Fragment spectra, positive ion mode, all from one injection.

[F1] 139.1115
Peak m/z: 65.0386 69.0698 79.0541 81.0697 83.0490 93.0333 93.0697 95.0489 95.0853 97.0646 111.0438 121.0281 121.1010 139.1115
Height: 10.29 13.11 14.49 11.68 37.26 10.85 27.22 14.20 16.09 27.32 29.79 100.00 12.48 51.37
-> The ion is C9H15O+. (p = 1.00). Retention time: 0.1 min.
Structure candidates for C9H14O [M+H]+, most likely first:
- 2,4-Nonadienal, CCCCC=CC=CC=O: 0.25
- other: 0.75
Fragment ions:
- 139.1115 C9H15O+ (precursor)
- 121.1010 C9H13+ (H2O lost)
- 97.0646 C6H9O+ (C3H6 lost)
- 95.0853 C7H11+ (C2H4O lost)
- 95.0489 C6H7O+ (C3H8 lost)
- 93.0697 C7H9+ (C2H6O lost)
- 83.0490 C5H7O+ (C4H8 lost)
- 81.0697 C6H9+ (C3H6O lost)
- 79.0541 C6H7+ (C3H8O lost)
- 69.0698 C5H9+ (C4H6O lost)
- 65.0386 C5H5+ (C4H10O lost)

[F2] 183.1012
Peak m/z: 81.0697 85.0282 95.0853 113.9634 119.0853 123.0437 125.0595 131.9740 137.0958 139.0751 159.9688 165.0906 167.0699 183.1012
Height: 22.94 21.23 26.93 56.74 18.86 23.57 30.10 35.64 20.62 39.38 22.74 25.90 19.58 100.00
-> C10H15O3+; most likely C10H14O3 as [M+H]+. No structure assigned. (p = 0.77). Retention time: 0.1 min.
Structure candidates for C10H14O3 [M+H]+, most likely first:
- Ramulosin, CC1CC2CCCC(O)=C2C(=O)O1: 0.10
- other: 0.90
Fragment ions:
- 183.1012 C10H15O3+ (precursor)
- 167.0699 C9H11O3+ (CH4 lost)
- 165.0906 C10H13O2+ (H2O lost)
- 139.0751 C8H11O2+ (C2H4O lost)
- 137.0958 C9H13O+ (CH2O2 lost)
- 125.0595 C7H9O2+ (C3H6O lost)
- 123.0437 C7H7O2+ (C3H8O lost)
- 119.0853 C9H11+ (CH2O2 + H2O lost)
- 95.0853 C7H11+ (C3H4O3 lost)
- 85.0282 C4H5O2+ (C6H10O lost)
- 81.0697 C6H9+

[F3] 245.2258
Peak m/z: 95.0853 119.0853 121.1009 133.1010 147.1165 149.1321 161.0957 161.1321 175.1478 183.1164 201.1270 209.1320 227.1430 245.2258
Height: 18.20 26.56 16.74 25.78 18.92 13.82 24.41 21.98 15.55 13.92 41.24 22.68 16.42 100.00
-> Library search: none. No formula scored well. By mass alone: 161.1321 C12H17+, 149.1321 C11H17+, 147.1165 C11H15+, 133.1010 C10H13+, 121.1009 C9H13+, 119.0853 C9H11+, 95.0853 C7H11+. Retention time: 0.1 min.

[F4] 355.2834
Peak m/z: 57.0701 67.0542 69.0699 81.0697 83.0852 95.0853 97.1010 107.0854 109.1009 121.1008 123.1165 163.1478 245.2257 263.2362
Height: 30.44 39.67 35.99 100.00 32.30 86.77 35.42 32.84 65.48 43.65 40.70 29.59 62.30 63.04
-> C21H39O4+; most likely C21H38O4 as [M+H]+. No structure assigned. (p = 0.97). Retention time: 0.1 min.
Fragment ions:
- 263.2362 C18H31O+ (C3H8O3 lost)
- 245.2257 C18H29+
- 163.1478 C12H19+
- 123.1165 C9H15+
- 121.1008 C9H13+
- 109.1009 C8H13+
- 107.0854 C8H11+
- 97.1010 C7H13+
- 95.0853 C7H11+
- 83.0852 C6H11+
- 81.0697 C6H9+
- 69.0699 C5H9+
- 67.0542 C5H7+
- 57.0701 C4H9+

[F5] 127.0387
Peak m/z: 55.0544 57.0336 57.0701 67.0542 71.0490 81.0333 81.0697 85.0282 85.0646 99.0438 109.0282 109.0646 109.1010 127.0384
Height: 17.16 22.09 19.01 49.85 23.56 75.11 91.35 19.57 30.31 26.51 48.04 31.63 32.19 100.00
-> The ion is C6H7O3+. (p = 1.00). Retention time: 0.1 min.
Fragment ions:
- 127.0384 C6H7O3+ (precursor)
- 109.0282 C6H5O2+ (H2O lost)
- 99.0438 C5H7O2+ (CO lost)
- 85.0282 C4H5O2+ (C2H2O lost)
- 81.0333 C5H5O+ (CH2O2 lost)
- 71.0490 C4H7O+ (C2O2 lost)
- 57.0336 C3H5O+ (C3H2O2 lost)
- 55.0544 C4H7+ (C2O3 lost)

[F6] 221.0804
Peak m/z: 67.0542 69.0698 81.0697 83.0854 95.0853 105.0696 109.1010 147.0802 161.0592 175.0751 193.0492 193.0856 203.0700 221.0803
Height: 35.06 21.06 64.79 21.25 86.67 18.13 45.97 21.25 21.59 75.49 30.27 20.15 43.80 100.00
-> The ion is C12H13O4+. May be an in-source fragment. (p = 0.99). Retention time: 0.2 min.
Fragment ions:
- 221.0803 C12H13O4+ (precursor)
- 203.0700 C12H11O3+ (H2O lost)
- 193.0856 C11H13O3+ (CO lost)
- 193.0492 C10H9O4+ (C2H4 lost)
- 175.0751 C11H11O2+ (CH2O2 lost)
- 161.0592 C10H9O2+ (C2H4O2 lost)
- 147.0802 C10H11O+ (C2H2O3 lost)
- 105.0696 C8H9+
- 81.0697 C6H9+
- 69.0698 C5H9+
- 67.0542 C5H7+

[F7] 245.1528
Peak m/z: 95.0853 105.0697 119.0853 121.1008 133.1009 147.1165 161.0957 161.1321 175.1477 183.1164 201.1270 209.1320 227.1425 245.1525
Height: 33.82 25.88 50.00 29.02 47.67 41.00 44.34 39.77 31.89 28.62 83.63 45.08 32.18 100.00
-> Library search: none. No formula scored well. Neutral losses: H2O to 227.1425, 2 H2O to 209.1320. By mass alone: 161.1321 C12H17+, 147.1165 C11H15+, 133.1009 C10H13+, 121.1008 C9H13+, 119.0853 C9H11+, 105.0697 C8H9+, 95.0853 C7H11+. Retention time: 0.2 min.

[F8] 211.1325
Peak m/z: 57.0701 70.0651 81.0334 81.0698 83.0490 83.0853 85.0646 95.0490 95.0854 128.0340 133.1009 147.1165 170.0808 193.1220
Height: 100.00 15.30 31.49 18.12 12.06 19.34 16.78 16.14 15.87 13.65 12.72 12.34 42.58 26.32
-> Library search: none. No formula scored well. Neutral losses: H2O to 193.1220, CH2O2 + H2O to 147.1165. By mass alone: 147.1165 C11H15+, 133.1009 C10H13+, 95.0854 C7H11+, 95.0490 C6H7O+, 85.0646 C5H9O+, 83.0853 C6H11+, 83.0490 C5H7O+, 81.0698 C6H9+, 81.0334 C5H5O+, 57.0701 C4H9+. Retention time: 0.2 min.

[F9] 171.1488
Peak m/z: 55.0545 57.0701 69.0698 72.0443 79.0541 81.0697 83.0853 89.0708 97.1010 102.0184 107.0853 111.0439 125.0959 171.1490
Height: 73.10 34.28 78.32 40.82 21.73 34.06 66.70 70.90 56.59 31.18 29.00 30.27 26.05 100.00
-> C9H19N2O+; most likely C9H18N2O as [M+H]+. No structure assigned. (p = 0.80). Retention time: 0.2 min.
Fragment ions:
- 171.1490 C9H19N2O+ (precursor)
- 125.0959 C8H13O+ (CH6N2 lost)
- 107.0853 C8H11+ (CH8N2O lost)
- 97.1010 C7H13+ (C2H6N2O lost)
- 89.0708 C3H9N2O+ (C6H10 lost)
- 83.0853 C6H11+ (C3H8N2O lost)
- 81.0697 C6H9+ (C3H10N2O lost)
- 79.0541 C6H7+ (C3H12N2O lost)
- 72.0443 C3H6NO+ (C6H13N lost)
- 69.0698 C5H9+
- 57.0701 C4H9+
- 55.0545 C4H7+

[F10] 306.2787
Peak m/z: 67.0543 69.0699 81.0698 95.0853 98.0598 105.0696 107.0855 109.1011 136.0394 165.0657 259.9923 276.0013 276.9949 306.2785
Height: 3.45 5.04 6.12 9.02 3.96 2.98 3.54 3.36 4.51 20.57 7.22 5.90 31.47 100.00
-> Best ion formula, uncertain: C20H36NO+. Retention time: 0.2 min.

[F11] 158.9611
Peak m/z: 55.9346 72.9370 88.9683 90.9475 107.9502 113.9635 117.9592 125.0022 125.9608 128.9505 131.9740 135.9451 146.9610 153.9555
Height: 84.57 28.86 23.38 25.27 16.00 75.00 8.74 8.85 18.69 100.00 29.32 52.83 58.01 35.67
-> Reads as inorganic or metal-containing ion. (p = 0.80). Retention time: 0.2 min.

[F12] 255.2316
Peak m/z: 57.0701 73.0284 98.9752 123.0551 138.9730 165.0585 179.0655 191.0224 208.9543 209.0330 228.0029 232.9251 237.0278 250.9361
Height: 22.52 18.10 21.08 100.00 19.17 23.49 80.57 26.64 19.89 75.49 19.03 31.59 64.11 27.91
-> The ion is C16H31O2+. A better scan would help confirm this. Much of the strong signal is not assigned to this ion. Retention time: 0.2 min.

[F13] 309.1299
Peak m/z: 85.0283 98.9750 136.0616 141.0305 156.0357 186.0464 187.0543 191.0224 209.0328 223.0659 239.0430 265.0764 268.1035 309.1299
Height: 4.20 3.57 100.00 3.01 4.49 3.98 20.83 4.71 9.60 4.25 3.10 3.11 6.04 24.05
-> [M+H]+ of C12H16N6O4; probably NECA, CCNC(=O)C1OC(n2cnc3c(N)ncnc32)C(O)C1O or a near isomer. A better scan would help confirm this. (p = 0.73). Retention time: 0.3 min.
Structure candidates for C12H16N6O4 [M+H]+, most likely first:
- NECA, CCNC(=O)C1OC(n2cnc3c(N)ncnc32)C(O)C1O: 0.35
- other: 0.65
Fragment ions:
- 309.1299 C12H17N6O4+ (precursor)
- 268.1035 C10H14N5O4+ (C2H3N lost)
- 136.0616 C5H6N5+
- 85.0283 C4H5O2+

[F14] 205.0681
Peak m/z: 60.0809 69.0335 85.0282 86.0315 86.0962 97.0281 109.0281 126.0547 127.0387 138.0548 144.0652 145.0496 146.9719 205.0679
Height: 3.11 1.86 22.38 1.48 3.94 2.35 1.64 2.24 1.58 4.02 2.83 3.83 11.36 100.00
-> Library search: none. No formula scored well. By mass alone: 138.0548 C7H8NO2+, 126.0547 C6H8NO2+, 69.0335 C4H5O+. Retention time: 0.3 min.

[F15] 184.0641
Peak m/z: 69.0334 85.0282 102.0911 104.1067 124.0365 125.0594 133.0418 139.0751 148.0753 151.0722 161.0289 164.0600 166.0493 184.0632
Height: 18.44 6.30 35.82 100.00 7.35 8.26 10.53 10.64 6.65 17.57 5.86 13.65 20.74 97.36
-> [M+H]+ of C5H13NO4S; best candidate, uncertain: choline sulfate, C[N+](C)(C)CCOS(=O)(=O)[O-]. Class: Organic sulfuric acids and derivatives. A better scan would help confirm this. (p = 0.63). Retention time: 0.3 min.
Structure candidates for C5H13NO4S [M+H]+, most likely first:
- choline sulfate, C[N+](C)(C)CCOS(=O)(=O)[O-]: 0.63
- other: 0.37
Fragment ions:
- 184.0632 C5H14NO4S+ (precursor)
- 104.1067 C5H14NO+ (SO3 lost)
- 102.0911 C5H12NO+ (H2O3S lost)
- 85.0282 C4H5O2+ (CH9NO2S lost)
- 69.0334 C4H5O+

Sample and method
Source: Alternaria
Acquired on: Q Exactive
Extract: ethyl acetate
Method: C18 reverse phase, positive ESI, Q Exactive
Time: 3 weeks
Material: fungal culture extract
Data set: Chemical and Genetic Fungal Diversity
